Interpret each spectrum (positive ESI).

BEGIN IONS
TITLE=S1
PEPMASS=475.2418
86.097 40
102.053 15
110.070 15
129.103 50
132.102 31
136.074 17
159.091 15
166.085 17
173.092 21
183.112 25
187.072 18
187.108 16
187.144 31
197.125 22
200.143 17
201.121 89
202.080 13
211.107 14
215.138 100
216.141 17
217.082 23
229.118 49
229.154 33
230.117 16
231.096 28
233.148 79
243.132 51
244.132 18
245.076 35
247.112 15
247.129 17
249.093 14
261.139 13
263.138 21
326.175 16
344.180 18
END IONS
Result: Low-mass fragments fit 173.092 C7H13N2O3+, 159.091 C10H11N2+, 132.102 C6H14NO2+. Eluted at 3.3 min.

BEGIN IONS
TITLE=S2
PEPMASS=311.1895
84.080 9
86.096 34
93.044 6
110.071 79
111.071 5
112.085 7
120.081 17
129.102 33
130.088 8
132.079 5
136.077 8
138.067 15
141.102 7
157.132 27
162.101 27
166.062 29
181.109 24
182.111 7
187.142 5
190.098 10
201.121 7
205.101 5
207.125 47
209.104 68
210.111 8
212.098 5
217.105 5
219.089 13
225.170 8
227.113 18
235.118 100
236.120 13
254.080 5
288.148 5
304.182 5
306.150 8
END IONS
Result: Low-mass fragments fit 120.081 C8H10N+, 110.071 C5H8N3+, 86.096 C5H12N+. Commonly read as 120.081 (phenylalanine immonium), 110.071 (histidine immonium), 86.096 (leucine or isoleucine immonium), though other structures fit. Eluted at 3.2 min.

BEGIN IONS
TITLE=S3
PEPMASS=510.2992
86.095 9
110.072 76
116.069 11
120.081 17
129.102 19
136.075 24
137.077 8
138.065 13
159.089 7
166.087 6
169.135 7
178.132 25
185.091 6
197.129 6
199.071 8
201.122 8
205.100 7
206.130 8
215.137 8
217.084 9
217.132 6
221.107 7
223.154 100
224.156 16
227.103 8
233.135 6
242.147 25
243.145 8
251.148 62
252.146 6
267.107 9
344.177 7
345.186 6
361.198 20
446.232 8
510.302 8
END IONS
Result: C23H40N7O6+; most likely C23H39N7O6 as [M+H]+. No structure assigned. Estimated probability 0.85. Eluted at 3.3 min.

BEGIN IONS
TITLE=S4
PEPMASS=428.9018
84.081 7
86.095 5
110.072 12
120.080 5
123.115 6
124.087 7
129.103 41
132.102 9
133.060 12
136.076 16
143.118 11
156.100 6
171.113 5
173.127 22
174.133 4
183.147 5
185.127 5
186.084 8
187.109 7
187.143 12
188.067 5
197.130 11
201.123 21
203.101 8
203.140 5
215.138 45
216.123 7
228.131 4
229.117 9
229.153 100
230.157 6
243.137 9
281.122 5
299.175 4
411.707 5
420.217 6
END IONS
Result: Low-mass fragments fit 171.113 C8H15N2O2+, 136.076 C8H10NO+, 132.102 C6H14NO2+. Commonly read as 136.076 (tyrosine immonium), though other structures fit. Eluted at 3.3 min.

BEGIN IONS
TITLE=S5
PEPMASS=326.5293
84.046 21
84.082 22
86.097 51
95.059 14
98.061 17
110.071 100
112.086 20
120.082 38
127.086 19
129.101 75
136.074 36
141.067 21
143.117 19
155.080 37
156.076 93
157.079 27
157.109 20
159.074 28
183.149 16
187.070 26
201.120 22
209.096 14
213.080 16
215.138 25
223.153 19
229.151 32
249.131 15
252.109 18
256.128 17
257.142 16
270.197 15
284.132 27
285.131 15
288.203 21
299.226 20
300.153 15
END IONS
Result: Low-mass fragments fit 112.086 C5H10N3+, 110.071 C5H8N3+, 86.097 C5H12N+. Commonly read as 110.071 (histidine immonium), 86.097 (leucine or isoleucine immonium), though other structures fit. Eluted at 3.2 min.

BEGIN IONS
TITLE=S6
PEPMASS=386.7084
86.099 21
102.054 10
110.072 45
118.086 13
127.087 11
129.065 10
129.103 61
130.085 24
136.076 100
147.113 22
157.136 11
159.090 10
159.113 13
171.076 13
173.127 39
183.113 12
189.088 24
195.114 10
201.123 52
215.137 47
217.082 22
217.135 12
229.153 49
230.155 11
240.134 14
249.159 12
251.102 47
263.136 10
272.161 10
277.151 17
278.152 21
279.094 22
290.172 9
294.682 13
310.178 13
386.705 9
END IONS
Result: Low-mass fragments fit 159.113 C7H15N2O2+, 147.113 C6H15N2O2+, 136.076 C8H10NO+. Commonly read as 136.076 (tyrosine immonium), though other structures fit. Eluted at 3.2 min.

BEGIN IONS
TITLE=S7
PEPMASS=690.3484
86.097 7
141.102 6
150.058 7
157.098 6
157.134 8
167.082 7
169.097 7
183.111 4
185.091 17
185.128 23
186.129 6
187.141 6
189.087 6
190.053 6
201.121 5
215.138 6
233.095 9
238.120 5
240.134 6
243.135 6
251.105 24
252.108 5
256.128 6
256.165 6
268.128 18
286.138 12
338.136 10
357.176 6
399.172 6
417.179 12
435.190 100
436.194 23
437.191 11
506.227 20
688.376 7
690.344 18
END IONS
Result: Low-mass fragments fit 169.097 C8H13N2O2+, 157.134 C8H17N2O+, 86.097 C5H12N+. Eluted at 3.2 min.

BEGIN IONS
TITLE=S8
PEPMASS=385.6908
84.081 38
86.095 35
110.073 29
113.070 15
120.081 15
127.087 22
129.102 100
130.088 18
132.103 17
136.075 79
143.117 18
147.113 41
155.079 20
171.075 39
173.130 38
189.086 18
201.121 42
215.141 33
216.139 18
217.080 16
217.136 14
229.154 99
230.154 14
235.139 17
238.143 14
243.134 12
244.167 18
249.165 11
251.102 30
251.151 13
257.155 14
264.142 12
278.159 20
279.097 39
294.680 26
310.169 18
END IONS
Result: Low-mass fragments fit 147.113 C6H15N2O2+, 136.075 C8H10NO+, 129.102 C6H13N2O+. Commonly read as 136.075 (tyrosine immonium), though other structures fit. Eluted at 3.3 min.

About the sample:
Sample origin: Homo sapiens
Instrument: maXis
Study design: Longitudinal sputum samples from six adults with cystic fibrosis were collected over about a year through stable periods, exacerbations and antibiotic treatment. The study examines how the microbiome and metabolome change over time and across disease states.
Sample metadata: method: Bruker maXis Impact II, C18 reversed-phase LC-MS/MS; clinical group: cystic fibrosis; extract: ethyl acetate and methanol; material: sputum
Study: Longitudinal CF Sputum Samples
